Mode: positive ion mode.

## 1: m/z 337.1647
337.1639 (1.00)[precursor] 259.1326 (0.77) 319.1542 (0.70)[C18H23O5+ (loss of H2O)] 235.1325 (0.66) 171.1168 (0.59)[C13H15+] 203.1065 (0.58)[C13H15O2+] 217.1223 (0.56)[C14H17O2+] 157.1015 (0.53)[C12H13+] 231.1375 (0.52) 151.0753 (0.51)[C9H11O2+] 161.0960 (0.50)[C11H13O+] 231.1018 (0.50)[C14H15O3+] 277.1442 (0.50)[C16H21O4+ (loss of C2H4O2)] 173.0961 (0.50)[C12H13O+]
Annotation: The ion is C18H25O6+. Estimated probability 1.00. RT 8.5 min.

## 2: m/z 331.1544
331.1543 (1.00)[precursor] 313.1800 (0.60) 285.1849 (0.44) 271.1334 (0.42)[C17H19O3+ (loss of C2H4O2)] 285.1488 (0.41)[C18H21O3+ (loss of CH2O2)] 225.1279 (0.40)[C16H17O+] 313.1435 (0.40)[C19H21O4+ (loss of H2O)] 183.1168 (0.39)[C14H15+] 243.1380 (0.39)[C16H19O2+ (loss of C3H4O3)] 197.1325 (0.37)[C15H17+] 229.1222 (0.37)[C15H17O2+] 211.1125 (0.34)[C15H15O+] 107.0861 (0.34)[C8H11+] 95.0862 (0.33)[C7H11+]
Annotation: The ion is C19H23O5+. Estimated probability 1.00. RT 8.5 min.

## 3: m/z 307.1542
157.1224 (1.00)[C9H17O2+] 307.1541 (0.74)[precursor] 247.1320 (0.36) 187.1118 (0.30)[C13H15O+] 229.1227 (0.29)[C15H17O2+ (loss of C2H6O3)] 289.1436 (0.26)[C17H21O4+ (loss of H2O)] 275.1284 (0.25)[C16H19O4+ (loss of CH4O)] 201.1273 (0.25)[C14H17O+] 173.0961 (0.24)[C12H13O+] 159.1166 (0.23)[C12H15+] 145.1013 (0.23)[C11H13+] 123.0806 (0.22) 289.1797 (0.22) 215.1063 (0.21)
Annotation: C17H23O5+; most likely C17H22O5 as [M+H]+. No structure assigned. Estimated probability 0.77. RT 8.5 min.

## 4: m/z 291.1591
291.1591 (1.00)[precursor] 231.1375 (0.49) 231.1009 (0.45) 106.0868 (0.40) 171.1165 (0.37)[C13H15+] 217.1222 (0.34)[C14H17O2+ (loss of C3H6O2)] 273.1487 (0.32)[C17H21O3+ (loss of H2O)] 245.1540 (0.32)[C16H21O2+ (loss of CH2O2)] 259.1333 (0.30)[C16H19O3+ (loss of CH4O)] 157.1015 (0.29)[C12H13+] 159.1171 (0.28)[C12H15+] 88.0764 (0.26) 185.1324 (0.25)[C14H17+] 143.0853 (0.25)[C11H11+]
Annotation: The ion is C17H23O4+. Class: Prenol lipids. Estimated probability 1.00. RT 8.5 min.

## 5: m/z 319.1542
319.1544 (1.00)[precursor] 259.1326 (0.51) 273.1488 (0.43)[C17H21O3+ (loss of CH2O2)] 301.1440 (0.40)[C18H21O4+ (loss of H2O)] 171.1169 (0.40)[C13H15+] 241.1234 (0.38)[C16H17O2+ (loss of C2H6O3)] 213.1272 (0.36)[C15H17O+] 301.1799 (0.34) 199.1120 (0.33)[C14H15O+] 157.1012 (0.30)[C12H13+] 185.1322 (0.30)[C14H17+] 227.1071 (0.28)[C15H15O2+ (loss of C3H8O3)] 287.1283 (0.27)[C17H19O4+ (loss of CH4O)] 231.1380 (0.27)[C15H19O2+ (loss of C3H4O3)]
Annotation: The ion is C18H23O5+. Estimated probability 0.98. RT 8.5 min.

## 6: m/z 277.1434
277.1440 (1.00)[precursor] 217.1219 (0.70) 231.1378 (0.48)[C15H19O2+ (loss of CH2O2)] 217.0859 (0.45)[C13H13O3+ (loss of C3H8O)] 259.1330 (0.41)[C16H19O3+ (loss of H2O)] 171.1167 (0.37)[C13H15+] 157.1013 (0.36)[C12H13+] 133.1013 (0.33) 203.1066 (0.33)[C13H15O2+ (loss of C3H6O2)] 189.0909 (0.32)[C12H13O2+ (loss of C4H8O2)] 189.1275 (0.31)[C13H17O+ (loss of C3H4O3)] 175.1119 (0.30)[C12H15O+] 119.0858 (0.29)[C9H11+] 145.1012 (0.28)[C11H13+]
Annotation: The ion is C16H21O4+. Estimated probability 1.00. RT 8.5 min.

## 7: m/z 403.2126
93.0704 (1.00)[C7H9+] 83.0499 (0.99)[C5H7O+] 385.2003 (0.97) 107.0859 (0.97)[C8H11+] 119.0857 (0.90)[C9H11+] 325.1425 (0.85) 343.1879 (0.81) 113.0601 (0.78)[C6H9O2+] 95.0863 (0.77)[C7H11+] 227.1071 (0.77)[C15H15O2+] 311.1631 (0.74) 81.0705 (0.74)[C6H9+] 157.1015 (0.73)[C12H13+] 343.1534 (0.73)
Annotation: C23H31O6+; most likely C23H30O6 as [M+H]+. No structure assigned. Estimated probability 0.84. RT 8.5 min.
Chance of each structure for C23H30O6 [M+H]+: Cortisone acetate, CC(=O)OCC(=O)C1(O)CCC2C3CCC4=CC(=O)CCC4(C)C3C(=O)CC21C, p=12% | not listed, p=88%

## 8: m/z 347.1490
347.1496 (1.00)[precursor] 329.1755 (0.77) 287.1653 (0.65) 301.1809 (0.53) 171.1168 (0.50)[C13H15+] 157.1012 (0.50)[C12H13+] 287.1295 (0.49)[C17H19O4+ (loss of C2H4O2)] 241.1222 (0.48)[C16H17O2+] 269.1542 (0.47)[C18H21O2+ (loss of CH2O4)] 227.1070 (0.45)[C15H15O2+] 119.0860 (0.43)[C9H11+] 81.0705 (0.43)[C6H9+] 213.1280 (0.42)[C15H17O+] 283.1702 (0.40)
Annotation: The ion is C19H23O6+. Estimated probability 0.99. RT 8.6 min.

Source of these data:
Source given for the study: environmental samples
Preparation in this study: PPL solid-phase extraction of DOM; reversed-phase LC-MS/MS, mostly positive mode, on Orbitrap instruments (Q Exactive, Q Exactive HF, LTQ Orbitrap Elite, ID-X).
This injection: material: marine dissolved organic matter, PPL extract; extract: PPL solid-phase extraction; method: laboratory 12
Title: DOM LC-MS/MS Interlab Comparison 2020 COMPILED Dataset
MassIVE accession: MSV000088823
